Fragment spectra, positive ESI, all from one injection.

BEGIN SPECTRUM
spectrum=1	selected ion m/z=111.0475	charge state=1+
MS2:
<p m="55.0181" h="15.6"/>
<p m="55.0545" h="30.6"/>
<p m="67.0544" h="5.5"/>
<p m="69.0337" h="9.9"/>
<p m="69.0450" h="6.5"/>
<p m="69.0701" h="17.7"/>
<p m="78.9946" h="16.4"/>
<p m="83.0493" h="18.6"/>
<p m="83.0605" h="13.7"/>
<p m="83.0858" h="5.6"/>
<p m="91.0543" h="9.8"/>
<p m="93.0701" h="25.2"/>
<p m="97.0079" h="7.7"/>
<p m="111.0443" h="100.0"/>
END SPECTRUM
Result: Unknown. tR 6.4 min.

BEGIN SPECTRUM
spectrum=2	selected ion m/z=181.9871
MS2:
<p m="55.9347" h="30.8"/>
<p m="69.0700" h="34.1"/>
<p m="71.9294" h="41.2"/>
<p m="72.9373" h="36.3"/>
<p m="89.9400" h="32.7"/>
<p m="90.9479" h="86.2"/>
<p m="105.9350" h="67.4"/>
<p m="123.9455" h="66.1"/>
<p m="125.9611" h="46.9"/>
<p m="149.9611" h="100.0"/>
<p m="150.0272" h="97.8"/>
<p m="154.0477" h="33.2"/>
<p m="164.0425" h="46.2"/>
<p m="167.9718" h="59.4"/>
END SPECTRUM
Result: Reads as inorganic or metal-containing ion. tR 6.4 min.

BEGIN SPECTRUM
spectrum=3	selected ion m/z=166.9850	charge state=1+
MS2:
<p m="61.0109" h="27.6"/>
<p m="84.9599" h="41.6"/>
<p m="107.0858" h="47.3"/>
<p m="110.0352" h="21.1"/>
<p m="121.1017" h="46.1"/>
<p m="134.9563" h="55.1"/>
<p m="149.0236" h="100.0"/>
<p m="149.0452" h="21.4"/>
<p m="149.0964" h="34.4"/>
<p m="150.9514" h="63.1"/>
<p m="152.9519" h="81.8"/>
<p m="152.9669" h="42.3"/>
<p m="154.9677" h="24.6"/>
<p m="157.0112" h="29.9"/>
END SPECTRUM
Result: No confident match or formula. tR 6.4 min.

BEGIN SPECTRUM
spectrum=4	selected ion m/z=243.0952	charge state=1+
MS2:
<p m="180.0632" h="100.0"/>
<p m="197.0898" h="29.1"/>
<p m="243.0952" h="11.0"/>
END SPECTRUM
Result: Tentatively N(6)-trifluoroacetyl-lysine, NC(CCCCNC(=O)C(F)(F)F)C(=O)O (C8H13F3N2O3, [M+H]+). tR 6.4 min.
Peak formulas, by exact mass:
243.0952 C8H14F3N2O3+ (precursor)
197.0898 C7H12F3N2O+ (CH2O2 lost)
180.0632 C7H9F3NO+ (CH5NO2 lost)
Candidates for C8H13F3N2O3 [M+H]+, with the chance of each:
N(6)-trifluoroacetyl-lysine, NC(CCCCNC(=O)C(F)(F)F)C(=O)O, p=0.64
not listed, p=0.36

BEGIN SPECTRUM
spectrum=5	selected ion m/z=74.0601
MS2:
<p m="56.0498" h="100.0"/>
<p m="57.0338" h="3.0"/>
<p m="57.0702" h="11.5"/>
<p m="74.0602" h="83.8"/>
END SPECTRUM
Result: Ion C3H8NO+, likely [M+H]+ of C3H7NO; structure open. tR 6.4 min.
Peak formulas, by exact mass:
74.0602 C3H8NO+ (precursor)
56.0498 C3H6N+ (H2O lost)
Candidates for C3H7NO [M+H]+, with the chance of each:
Aminoacetone, CC(=O)CN, p=0.28
not listed, p=0.72

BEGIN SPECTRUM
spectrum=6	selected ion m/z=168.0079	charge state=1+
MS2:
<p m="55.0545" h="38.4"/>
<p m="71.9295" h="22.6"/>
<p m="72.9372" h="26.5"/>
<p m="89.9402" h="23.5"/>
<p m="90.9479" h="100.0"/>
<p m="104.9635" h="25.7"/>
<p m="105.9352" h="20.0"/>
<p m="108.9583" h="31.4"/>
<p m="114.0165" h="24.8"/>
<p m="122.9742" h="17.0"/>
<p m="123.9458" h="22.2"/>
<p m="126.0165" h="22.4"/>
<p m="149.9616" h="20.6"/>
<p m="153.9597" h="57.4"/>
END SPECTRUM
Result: Reads as inorganic or metal-containing ion. tR 6.4 min.

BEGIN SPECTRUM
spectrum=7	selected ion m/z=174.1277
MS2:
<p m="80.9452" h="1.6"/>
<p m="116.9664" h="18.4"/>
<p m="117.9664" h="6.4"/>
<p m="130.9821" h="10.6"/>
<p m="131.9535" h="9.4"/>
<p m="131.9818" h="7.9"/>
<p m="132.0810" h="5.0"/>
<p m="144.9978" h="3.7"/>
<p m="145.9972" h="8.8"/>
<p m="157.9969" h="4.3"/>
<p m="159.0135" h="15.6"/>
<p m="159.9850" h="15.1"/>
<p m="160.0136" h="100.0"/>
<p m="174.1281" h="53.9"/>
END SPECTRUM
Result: Tentative composition C12H16N+. Another ion of the same compound would help confirm this. Some main peaks are unassigned, so the spectrum may be mixed. tR 6.4 min.

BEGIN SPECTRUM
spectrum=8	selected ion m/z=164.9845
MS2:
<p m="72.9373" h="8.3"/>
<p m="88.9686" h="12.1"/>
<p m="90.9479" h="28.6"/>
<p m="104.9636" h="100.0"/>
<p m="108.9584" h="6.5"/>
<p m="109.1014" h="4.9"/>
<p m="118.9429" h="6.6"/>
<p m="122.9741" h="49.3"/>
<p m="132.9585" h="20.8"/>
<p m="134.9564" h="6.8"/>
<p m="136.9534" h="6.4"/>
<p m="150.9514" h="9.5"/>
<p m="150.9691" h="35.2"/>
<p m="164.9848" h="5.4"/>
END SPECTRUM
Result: Reads as inorganic or metal-containing ion. tR 6.4 min.

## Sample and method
MS platform: Q Exactive HF
Sample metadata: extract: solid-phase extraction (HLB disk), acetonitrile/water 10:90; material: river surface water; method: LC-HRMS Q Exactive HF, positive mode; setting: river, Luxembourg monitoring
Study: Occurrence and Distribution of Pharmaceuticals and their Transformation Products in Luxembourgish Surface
